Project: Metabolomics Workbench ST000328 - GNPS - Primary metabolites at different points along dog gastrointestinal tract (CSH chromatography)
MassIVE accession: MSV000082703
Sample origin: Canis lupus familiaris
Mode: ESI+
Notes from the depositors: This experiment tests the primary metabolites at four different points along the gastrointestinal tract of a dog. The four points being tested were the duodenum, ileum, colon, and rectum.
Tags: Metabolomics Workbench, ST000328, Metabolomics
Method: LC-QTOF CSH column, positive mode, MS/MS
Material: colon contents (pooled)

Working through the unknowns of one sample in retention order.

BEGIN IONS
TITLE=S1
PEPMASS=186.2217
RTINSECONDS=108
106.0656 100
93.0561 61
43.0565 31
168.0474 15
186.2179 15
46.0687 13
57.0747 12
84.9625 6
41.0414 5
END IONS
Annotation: Tentative composition C12H28N+. The call may need more than this one scan. Much of the strong signal is not assigned to this ion.

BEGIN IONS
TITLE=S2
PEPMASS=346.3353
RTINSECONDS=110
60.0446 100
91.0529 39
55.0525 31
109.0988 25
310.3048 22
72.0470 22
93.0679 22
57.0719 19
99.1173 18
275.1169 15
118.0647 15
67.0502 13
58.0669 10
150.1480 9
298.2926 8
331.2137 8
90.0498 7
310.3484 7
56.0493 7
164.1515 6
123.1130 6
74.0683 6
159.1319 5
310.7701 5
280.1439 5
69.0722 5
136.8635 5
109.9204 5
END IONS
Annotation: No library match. No formula scored well. Fragments with one fitting formula: 118.0647 C8H8N+, 99.1173 C7H15+, 60.0446 C2H6NO+, 56.0493 C3H6N+.

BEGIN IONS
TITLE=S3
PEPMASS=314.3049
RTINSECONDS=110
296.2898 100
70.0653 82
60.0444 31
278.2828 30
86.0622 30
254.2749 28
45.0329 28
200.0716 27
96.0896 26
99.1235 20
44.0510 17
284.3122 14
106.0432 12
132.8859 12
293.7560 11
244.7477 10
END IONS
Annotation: Tentative composition C19H40NO2+.
